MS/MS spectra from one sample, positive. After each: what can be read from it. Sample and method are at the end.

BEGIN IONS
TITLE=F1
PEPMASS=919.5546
504.250 154 C29H34N3O5+
552.234 256 C29H34N3O8+
565.239 140 C30H35N3O8+•
579.221 170 C33H31N4O6+
595.247 120
621.232 241 C35H33N4O7+
639.242 492 C35H35N4O8+
640.239 226
641.254 116
832.549 126
899.536 113
901.553 214
902.546 257
919.553 999 C55H75N4O8+ precursor
END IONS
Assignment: C55H75N4O8+; most likely C55H74N4O8 as [M+H]+. No structure assigned. A better scan would help confirm this. Retention 660 s.
Chance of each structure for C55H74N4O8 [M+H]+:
- C=CC1=C(C)C2=NC1=CC1=NC(=C(CC)C1=CO)C=C1N=C(C(C(=O)O)=C1C)C(C(O)(O)C(C)=O)=C1NC(=C2)C(C)C1CCC(=O)OCC=C(C)CCCC(C)CCCC(C)CCCC(C)C 22%
- CCc1c(C=O)c2cc3[nH]c(cc4nc(c5c6nc(cc1[nH]2)C(C)=C6C(=O)C5C(=O)OC)C(CCC(=O)OCC=C(C)CCCC(C)CCCC(C)CCCC(C)C)C4C)c(C)c3C(O)CO (in silico) 3%
- something else 75%

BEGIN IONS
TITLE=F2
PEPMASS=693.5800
124.113 38
161.130 46
203.187 36
215.178 35
217.157 66 C15H21O+
255.221 54
259.196 35
273.219 48
405.346 101
423.363 999 C30H47O+
424.366 243
425.373 54
691.544 52
693.581 61 C46H77O4+ precursor
END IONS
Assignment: Ion formula probably C46H77O4+. Another ion of the same compound would help confirm this. Retention 654 s.

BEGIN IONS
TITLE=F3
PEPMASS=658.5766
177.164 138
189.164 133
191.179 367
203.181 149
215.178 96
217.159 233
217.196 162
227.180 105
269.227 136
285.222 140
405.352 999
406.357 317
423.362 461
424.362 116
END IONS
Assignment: The ion is C42H76NO4+. Some main peaks are unassigned, so the spectrum may be mixed. Retention 651 s.

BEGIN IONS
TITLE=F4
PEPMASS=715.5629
101.072 34
293.208 876 C16H30NaO3+
294.211 160
395.365 34
445.349 41
446.354 29
713.535 34
713.570 52
715.566 999 C46H76NaO4+ precursor
END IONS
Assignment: Ion formula probably C46H76NaO4+. A better scan would help confirm this. Retention 654 s.

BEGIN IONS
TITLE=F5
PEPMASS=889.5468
533.218 183 C32H29N4O4+
534.220 88
551.233 41
561.212 117 C33H29N4O5+
593.239 999 C34H33N4O6+
594.242 332
595.241 67
609.268 34
610.246 97
611.250 488 C34H35N4O7+
612.251 174
887.568 262
END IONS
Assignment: Ion formula probably C54H73N4O7+. This spectrum alone may not be enough to confirm it. Retention 658 s.

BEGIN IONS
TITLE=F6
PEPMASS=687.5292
459.322 999 C30H44NaO2+
460.326 292
461.331 69
687.533 940 C44H72NaO4+ precursor
END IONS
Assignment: Ion formula probably C44H72NaO4+. Another ion of the same compound would help confirm this. Retention 662 s.

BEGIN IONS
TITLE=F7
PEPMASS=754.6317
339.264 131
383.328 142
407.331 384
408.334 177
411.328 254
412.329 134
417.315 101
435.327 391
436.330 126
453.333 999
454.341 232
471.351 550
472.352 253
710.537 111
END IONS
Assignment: Ion formula probably C48H84NO5+. A better scan would help confirm this. Retention 655 s.

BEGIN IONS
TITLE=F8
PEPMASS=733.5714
205.195 33
293.208 999 C16H30NaO3+
294.212 140
295.214 31
483.381 38
715.570 312
716.568 180 C46H77NaO4+•
717.572 57
731.554 52
733.567 130 C46H78NaO5+ precursor
END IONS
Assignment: Ion formula probably C46H78NaO5+. Retention 663 s.

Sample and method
Sample origin: Atta texana
Mass spectrometer: maXis
Study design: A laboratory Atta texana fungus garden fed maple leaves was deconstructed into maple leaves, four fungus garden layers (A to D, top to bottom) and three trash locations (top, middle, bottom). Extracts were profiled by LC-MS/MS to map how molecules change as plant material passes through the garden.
Sample metadata: material: fungus garden; setting: fungus garden layer D; method: C18 reversed phase LC, maXis Q-TOF, ESI positive; extract: dichloromethane-methanol (2:1)
Data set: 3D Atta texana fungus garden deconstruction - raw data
